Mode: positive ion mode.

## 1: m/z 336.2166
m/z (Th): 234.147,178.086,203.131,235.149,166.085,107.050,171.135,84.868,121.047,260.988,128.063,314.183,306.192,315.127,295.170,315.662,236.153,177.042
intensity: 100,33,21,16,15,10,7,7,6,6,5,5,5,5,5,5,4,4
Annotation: Best ion formula, uncertain: C19H30NO4+. Estimated probability 0.59. Eluted at 494 s.
Peak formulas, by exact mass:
  107.050 C7H7O+
  166.085 C9H12NO2+ (loss of C10H18O2)
  178.086 C10H12NO2+ (loss of C9H18O2)
  234.147 C14H20NO2+ (loss of C5H10O2)

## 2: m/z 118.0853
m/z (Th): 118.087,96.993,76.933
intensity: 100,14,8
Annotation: Best ion formula, uncertain: C5H12NO2+. A better scan would help confirm this. Eluted at 487 s.

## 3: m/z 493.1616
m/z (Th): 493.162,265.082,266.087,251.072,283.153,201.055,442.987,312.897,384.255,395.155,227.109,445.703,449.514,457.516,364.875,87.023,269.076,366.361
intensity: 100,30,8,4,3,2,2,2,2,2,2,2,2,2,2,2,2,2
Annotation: C29H26NaO6+; most likely C29H26O6 as [M+Na]+. No structure assigned. A better scan would help confirm this. Estimated probability 0.77. Eluted at 486 s.
Peak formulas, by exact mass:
  201.055 C12H9O3+
  251.072 C16H11O3+
  265.082 C15H14NaO3+
  269.076 C14H14NaO4+
  493.162 C29H26NaO6+ (precursor)

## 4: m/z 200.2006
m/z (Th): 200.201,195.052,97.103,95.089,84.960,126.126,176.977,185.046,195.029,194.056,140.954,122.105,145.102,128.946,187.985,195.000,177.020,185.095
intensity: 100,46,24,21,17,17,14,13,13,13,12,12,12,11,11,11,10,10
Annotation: Best ion formula, uncertain: C12H26NO+. A better scan would help confirm this. Some main peaks are unassigned, so the spectrum may be mixed. Eluted at 499 s.

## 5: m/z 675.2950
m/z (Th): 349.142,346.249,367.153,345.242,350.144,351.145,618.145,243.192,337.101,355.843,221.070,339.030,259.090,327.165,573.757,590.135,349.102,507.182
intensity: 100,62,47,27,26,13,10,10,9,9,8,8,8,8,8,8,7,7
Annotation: The ion is C40H44NaO8+. A better scan would help confirm this. Estimated probability 0.92. Eluted at 501 s.
Peak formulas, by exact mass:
  351.145 C18H23O7+
  507.182 C32H27O6+ (loss of C8H17NaO2)

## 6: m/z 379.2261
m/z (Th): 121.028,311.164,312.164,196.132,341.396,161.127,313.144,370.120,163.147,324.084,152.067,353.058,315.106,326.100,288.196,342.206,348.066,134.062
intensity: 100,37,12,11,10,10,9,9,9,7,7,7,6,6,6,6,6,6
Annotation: Best ion formula, uncertain: C25H31O3+. Another ion of the same compound would help confirm this. Estimated probability 0.84. Eluted at 497 s.
Peak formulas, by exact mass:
  121.028 C7H5O2+
  163.147 C12H19+
  311.164 C20H23O3+ (loss of C5H8)

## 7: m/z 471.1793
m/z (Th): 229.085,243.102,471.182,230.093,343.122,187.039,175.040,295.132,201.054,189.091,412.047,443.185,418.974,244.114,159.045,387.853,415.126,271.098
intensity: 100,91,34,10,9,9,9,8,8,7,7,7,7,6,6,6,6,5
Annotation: Best ion formula, uncertain: C24H32KO7+. Estimated probability 0.57. Eluted at 488 s.
Peak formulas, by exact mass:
  175.040 C10H7O3+
  187.039 C11H7O3+
  189.091 C12H13O2+
  201.054 C12H9O3+
  243.102 C15H15O3+
  271.098 C16H15O4+
  443.185 C23H32KO6+ (loss of CO)
  471.182 C24H32KO7+ (precursor)

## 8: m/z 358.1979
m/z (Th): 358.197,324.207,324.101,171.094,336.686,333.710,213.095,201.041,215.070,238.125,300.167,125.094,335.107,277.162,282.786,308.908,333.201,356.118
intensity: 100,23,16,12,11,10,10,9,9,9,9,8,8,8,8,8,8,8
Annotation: The ion is C19H29NNaO4+. Another ion of the same compound would help confirm this. Eluted at 497 s.

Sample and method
Sample origin: Citrus sinensis
Acquired on: maXis 4G
Preparation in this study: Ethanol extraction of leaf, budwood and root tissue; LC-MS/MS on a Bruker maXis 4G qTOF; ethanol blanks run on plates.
Extract: ethanol
Material: Roots
Strain: Parson Brown scion
Genotype: rootstock Sour Orange
Health: Sick
Disease rating: 3.5
Setting: orchard grove
Title: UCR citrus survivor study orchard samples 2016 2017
